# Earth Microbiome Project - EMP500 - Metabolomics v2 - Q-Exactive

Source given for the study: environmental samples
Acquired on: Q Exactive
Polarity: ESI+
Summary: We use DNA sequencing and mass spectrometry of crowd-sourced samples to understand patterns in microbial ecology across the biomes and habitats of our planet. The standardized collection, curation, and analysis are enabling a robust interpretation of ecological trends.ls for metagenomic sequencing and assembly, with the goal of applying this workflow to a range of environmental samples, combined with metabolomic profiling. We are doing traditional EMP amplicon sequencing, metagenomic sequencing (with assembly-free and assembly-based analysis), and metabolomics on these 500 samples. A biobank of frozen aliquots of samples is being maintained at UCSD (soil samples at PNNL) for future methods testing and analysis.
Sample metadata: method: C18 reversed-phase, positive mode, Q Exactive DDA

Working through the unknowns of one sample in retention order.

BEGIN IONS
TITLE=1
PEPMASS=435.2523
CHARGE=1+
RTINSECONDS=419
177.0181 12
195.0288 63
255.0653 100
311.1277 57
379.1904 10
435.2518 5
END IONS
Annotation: Ion C28H35O4+, likely [M+H]+ of C28H34O4; structure open. Estimated probability 0.72.
Assigned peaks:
177.0181 C9H5O4+
255.0653 C15H11O4+
311.1277 C19H19O4+
379.1904 C24H27O4+
435.2518 C28H35O4+ precursor

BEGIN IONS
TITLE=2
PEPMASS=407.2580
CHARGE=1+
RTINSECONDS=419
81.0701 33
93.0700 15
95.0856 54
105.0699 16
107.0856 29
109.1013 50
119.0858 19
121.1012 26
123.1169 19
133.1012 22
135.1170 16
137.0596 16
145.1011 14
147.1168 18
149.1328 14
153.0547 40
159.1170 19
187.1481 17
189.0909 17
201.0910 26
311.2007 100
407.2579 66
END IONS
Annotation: Ion formula probably C27H35O3+. This scan alone may not settle the call. Estimated probability 0.78.
Assigned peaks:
81.0701 C6H9+
93.0700 C7H9+
95.0856 C7H11+
105.0699 C8H9+
107.0856 C8H11+
109.1013 C8H13+
119.0858 C9H11+
123.1169 C9H15+
137.0596 C8H9O2+
145.1011 C11H13+
147.1168 C11H15+
149.1328 C11H17+
153.0547 C8H9O3+
159.1170 C12H15+
187.1481 C14H19+
189.0909 C12H13O2+
201.0910 C13H13O2+
311.2007 C21H27O2+
407.2579 C27H35O3+ precursor

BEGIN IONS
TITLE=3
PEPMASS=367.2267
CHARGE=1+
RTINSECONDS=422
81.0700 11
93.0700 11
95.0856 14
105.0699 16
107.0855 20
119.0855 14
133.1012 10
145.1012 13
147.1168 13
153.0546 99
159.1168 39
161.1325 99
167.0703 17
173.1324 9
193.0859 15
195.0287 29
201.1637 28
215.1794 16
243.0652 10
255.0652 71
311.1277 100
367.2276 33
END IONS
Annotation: Ion formula probably C24H31O3+. This scan alone may not settle the call. Estimated probability 0.89.
Assigned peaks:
81.0700 C6H9+
93.0700 C7H9+
95.0856 C7H11+
105.0699 C8H9+
107.0855 C8H11+
119.0855 C9H11+
145.1012 C11H13+
147.1168 C11H15+
153.0546 C8H9O3+
159.1168 C12H15+
161.1325 C12H17+
167.0703 C9H11O3+
173.1324 C13H17+
193.0859 C11H13O3+
201.1637 C15H21+
215.1794 C16H23+
367.2276 C24H31O3+ precursor

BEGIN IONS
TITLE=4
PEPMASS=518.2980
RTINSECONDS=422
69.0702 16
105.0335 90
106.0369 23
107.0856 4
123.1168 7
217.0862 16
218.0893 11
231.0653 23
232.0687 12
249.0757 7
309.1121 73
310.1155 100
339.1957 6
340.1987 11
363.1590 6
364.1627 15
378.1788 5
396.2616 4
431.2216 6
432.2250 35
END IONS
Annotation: Ion formula probably C33H41O5+. The selected precursor is its M+1 isotope peak. Estimated probability 0.54.

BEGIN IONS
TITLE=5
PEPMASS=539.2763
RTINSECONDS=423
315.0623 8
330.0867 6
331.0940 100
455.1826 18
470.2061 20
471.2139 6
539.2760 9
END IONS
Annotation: Ion C33H40NaO5+, likely [M+Na]+ of C33H40O5; structure open. This ion alone may not settle the call. Estimated probability 0.74.
Assigned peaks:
315.0623 C18H12NaO4+
331.0940 C19H16NaO4+
455.1826 C27H28NaO5+
470.2061 C28H31NaO5+•
471.2139 C28H32NaO5+
539.2760 C33H40NaO5+ precursor

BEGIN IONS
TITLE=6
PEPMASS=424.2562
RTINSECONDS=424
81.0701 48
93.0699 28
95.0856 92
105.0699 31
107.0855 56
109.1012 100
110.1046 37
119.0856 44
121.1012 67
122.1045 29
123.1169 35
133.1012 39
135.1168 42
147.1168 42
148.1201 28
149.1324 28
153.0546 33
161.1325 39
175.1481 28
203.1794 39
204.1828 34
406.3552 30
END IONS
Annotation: By mass alone: 161.1325 C12H17+, 153.0546 C8H9O3+, 149.1324 C11H17+, 147.1168 C11H15+, 123.1169 C9H15+, 119.0856 C9H11+, 109.1012 C8H13+, 107.0855 C8H11+, 105.0699 C8H9+, 95.0856 C7H11+, 93.0699 C7H9+, 81.0701 C6H9+.

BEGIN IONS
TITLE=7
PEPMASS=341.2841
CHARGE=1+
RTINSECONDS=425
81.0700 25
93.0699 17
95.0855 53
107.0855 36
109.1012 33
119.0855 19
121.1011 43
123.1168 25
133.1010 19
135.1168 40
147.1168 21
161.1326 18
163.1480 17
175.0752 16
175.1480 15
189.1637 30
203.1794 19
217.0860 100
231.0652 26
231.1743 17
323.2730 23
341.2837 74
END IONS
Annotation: Ion formula C24H37O+; adduct and structure open. Estimated probability 0.99.
Assigned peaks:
81.0700 C6H9+
93.0699 C7H9+
95.0855 C7H11+
107.0855 C8H11+
109.1012 C8H13+
119.0855 C9H11+
123.1168 C9H15+
147.1168 C11H15+
161.1326 C12H17+
163.1480 C12H19+
175.1480 C13H19+
189.1637 C14H21+
203.1794 C15H23+
231.1743 C16H23O+
323.2730 C24H35+
341.2837 C24H37O+ precursor

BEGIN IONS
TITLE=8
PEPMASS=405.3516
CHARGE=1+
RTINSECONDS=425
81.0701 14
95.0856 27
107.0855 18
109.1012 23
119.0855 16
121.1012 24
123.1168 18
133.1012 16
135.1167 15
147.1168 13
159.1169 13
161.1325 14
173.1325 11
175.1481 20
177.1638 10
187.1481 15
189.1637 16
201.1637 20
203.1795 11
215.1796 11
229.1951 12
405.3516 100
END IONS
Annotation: Ion formula probably C30H45+. Estimated probability 0.59.
Assigned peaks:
81.0701 C6H9+
95.0856 C7H11+
107.0855 C8H11+
109.1012 C8H13+
119.0855 C9H11+
123.1168 C9H15+
147.1168 C11H15+
159.1169 C12H15+
161.1325 C12H17+
173.1325 C13H17+
175.1481 C13H19+
177.1638 C13H21+
187.1481 C14H19+
189.1637 C14H21+
201.1637 C15H21+
203.1795 C15H23+
215.1796 C16H23+
229.1951 C17H25+
405.3516 C30H45+ precursor

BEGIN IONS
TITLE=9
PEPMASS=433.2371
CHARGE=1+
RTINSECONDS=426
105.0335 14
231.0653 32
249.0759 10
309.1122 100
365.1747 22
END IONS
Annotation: Ion C28H33O4+, likely [M+H]+ of C28H32O4; structure open. Estimated probability 0.89.
Assigned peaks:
105.0335 C7H5O+
231.0653 C13H11O4+
309.1122 C19H17O4+
365.1747 C23H25O4+
Structure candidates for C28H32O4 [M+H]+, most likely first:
C=C(C)C(CC=C(C)C)Cc1c(O)c2c(c(C(=O)c3ccccc3)c1O)OC(C)(C)C=C2 (in silico): 0.04
CC(C)=CCCC(C)=CCc1c(O)c2c(c(C(=O)c3ccccc3)c1O)OC(C)(C)C=C2 (in silico): 0.04
CC(C)=CCCC(C)=CCc1c(O)c(C(=O)c2ccccc2)c(O)c2c1OC(C)(C)C=C2 (in silico): 0.03
something else: 0.89

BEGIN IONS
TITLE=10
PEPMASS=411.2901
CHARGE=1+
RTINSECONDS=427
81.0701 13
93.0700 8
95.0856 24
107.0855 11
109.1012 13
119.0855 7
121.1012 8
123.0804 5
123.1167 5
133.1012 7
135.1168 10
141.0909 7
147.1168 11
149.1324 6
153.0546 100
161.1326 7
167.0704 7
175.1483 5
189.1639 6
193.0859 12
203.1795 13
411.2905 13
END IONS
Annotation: Ion formula probably C27H39O3+. Estimated probability 0.81.
Assigned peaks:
81.0701 C6H9+
93.0700 C7H9+
95.0856 C7H11+
107.0855 C8H11+
109.1012 C8H13+
119.0855 C9H11+
123.0804 C8H11O+
123.1167 C9H15+
141.0909 C8H13O2+
147.1168 C11H15+
149.1324 C11H17+
153.0546 C8H9O3+
161.1326 C12H17+
167.0704 C9H11O3+
175.1483 C13H19+
189.1639 C14H21+
193.0859 C11H13O3+
203.1795 C15H23+
411.2905 C27H39O3+ precursor

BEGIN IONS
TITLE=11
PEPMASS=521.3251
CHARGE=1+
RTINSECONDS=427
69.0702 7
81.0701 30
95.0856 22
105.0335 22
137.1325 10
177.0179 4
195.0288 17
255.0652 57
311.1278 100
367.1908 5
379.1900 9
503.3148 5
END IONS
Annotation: Ion formula probably C33H45O5+. Estimated probability 0.59.
Assigned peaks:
69.0702 C5H9+
81.0701 C6H9+
95.0856 C7H11+
105.0335 C7H5O+
137.1325 C10H17+
177.0179 C9H5O4+
195.0288 C9H7O5+
255.0652 C15H11O4+
311.1278 C19H19O4+
367.1908 C23H27O4+
379.1900 C24H27O4+
503.3148 C33H43O4+

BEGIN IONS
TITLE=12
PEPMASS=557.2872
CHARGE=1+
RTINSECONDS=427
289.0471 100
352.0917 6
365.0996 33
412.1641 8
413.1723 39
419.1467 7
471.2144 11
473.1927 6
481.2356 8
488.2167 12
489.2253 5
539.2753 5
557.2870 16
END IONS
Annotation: Candidate ion formulas, none certain: C28H46O9P+ (score 0.74, explains 100%); C33H42NaO6+ (score 0.18, explains 100%). Top candidate: [M+H]+ of C28H45O9P. If C28H46O9P+: assigned ions: 539.2753 C28H44O8P+, 489.2253 C23H38O9P+, 481.2356 C25H38O7P+, 473.1927 C22H34O9P+, 471.2144 C23H36O8P+, 419.1467 C18H28O9P+, 413.1723 C20H30O7P+, 365.0996 C14H22O9P+, 289.0471 C11H14O7P+.

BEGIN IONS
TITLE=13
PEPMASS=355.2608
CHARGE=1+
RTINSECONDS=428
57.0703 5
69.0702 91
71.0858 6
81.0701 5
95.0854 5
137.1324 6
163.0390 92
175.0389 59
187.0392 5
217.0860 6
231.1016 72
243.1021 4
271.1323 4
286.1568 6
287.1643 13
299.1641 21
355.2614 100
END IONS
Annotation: By mass alone: 137.1324 C10H17+, 95.0854 C7H11+, 81.0701 C6H9+, 71.0858 C5H11+, 69.0702 C5H9+, 57.0703 C4H9+.

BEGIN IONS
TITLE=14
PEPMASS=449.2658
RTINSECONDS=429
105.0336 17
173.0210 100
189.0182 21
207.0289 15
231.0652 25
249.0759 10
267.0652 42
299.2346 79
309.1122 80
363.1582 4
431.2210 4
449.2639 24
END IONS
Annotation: Ion formula probably C27H38NaO4+. This scan alone may not settle the call. Estimated probability 0.77.
Assigned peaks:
105.0336 C7H5O+
173.0210 C8H6NaO3+
231.0652 C13H11O4+
299.2346 C19H32NaO+
449.2639 C27H38NaO4+ precursor

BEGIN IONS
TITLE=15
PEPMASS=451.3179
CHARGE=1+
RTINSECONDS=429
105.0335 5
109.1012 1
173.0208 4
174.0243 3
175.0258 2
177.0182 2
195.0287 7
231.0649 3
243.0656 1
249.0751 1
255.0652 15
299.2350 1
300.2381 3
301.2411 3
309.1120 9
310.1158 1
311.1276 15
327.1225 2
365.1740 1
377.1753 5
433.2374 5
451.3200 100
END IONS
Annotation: Ion formula C28H44NaO3+; adduct and structure open. This ion alone may not settle the call.
